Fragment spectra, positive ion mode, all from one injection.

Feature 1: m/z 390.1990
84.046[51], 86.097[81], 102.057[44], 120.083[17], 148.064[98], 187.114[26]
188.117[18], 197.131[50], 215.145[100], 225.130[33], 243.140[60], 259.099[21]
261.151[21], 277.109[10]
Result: By mass alone: 86.097 C5H12N+. Observed at 0.5 min.

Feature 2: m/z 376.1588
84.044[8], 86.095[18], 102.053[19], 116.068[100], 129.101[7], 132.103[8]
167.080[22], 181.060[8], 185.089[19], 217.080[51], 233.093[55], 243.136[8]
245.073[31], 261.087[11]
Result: By mass alone: 132.103 C6H14NO2+, 84.044 C4H6NO+. Observed at 0.9 min.

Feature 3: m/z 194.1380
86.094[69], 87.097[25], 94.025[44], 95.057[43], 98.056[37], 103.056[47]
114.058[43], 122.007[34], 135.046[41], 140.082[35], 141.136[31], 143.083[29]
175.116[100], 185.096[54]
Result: Ion formula probably C8H20NO4+. This scan alone may not settle the call. Much of the strong signal is not assigned to this ion. Observed at 1.2 min.

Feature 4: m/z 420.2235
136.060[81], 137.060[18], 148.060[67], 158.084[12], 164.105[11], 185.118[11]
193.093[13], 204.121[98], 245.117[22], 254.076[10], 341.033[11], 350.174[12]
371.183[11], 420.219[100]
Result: No annotation. Observed at 3.1 min.

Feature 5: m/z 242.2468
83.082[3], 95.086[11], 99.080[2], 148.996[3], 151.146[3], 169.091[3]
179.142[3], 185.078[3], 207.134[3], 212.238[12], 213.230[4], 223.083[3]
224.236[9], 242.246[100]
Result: C15H32NO+; most likely C15H31NO as [M+H]+. No structure assigned. Observed at 3.4 min.

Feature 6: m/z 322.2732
81.069[4], 91.053[38], 95.085[9] "C7H11+", 117.067[9], 119.083[4], 131.084[17] "C10H11+ (loss of C10H25NO2)"
171.113[3], 198.112[3], 260.233[8], 274.251[7] "C19H32N+ (loss of CH4O2)", 286.256[6], 304.261[100] "C20H34NO+ (loss of H2O)"
305.269[17] "C20H35NO+•", 322.273[77] "C20H36NO2+ precursor"
Result: C20H36NO2+; most likely C20H35NO2 as [M+H]+. No structure assigned. Observed at 3.7 min.
Ranked candidates for C20H35NO2 [M+H]+: rosiptor, C=C1CCC2C(CN)C(C3(C)CCC(O)CC3CO)CCC12C, p=22% | none of these, p=78%

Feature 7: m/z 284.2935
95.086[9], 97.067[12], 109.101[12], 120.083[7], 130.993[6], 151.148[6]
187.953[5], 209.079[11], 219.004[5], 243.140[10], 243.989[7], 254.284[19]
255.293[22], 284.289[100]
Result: No annotation. Observed at 4.3 min.

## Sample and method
Source given for the study: Homo sapiens
Acquired on: maXis
Preparation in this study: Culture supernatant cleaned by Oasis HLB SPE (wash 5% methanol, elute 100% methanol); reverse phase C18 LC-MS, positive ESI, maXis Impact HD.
Run details: setting: anaerobic; extract: SPE, 100% methanol elution; medium: brain heart infusion broth; strain: Bacteroides sp. 9 1 42FAA; method: C18 reverse phase, positive ESI, maXis Impact HD; material: culture supernatant
Project: HMP cultures full set
Repository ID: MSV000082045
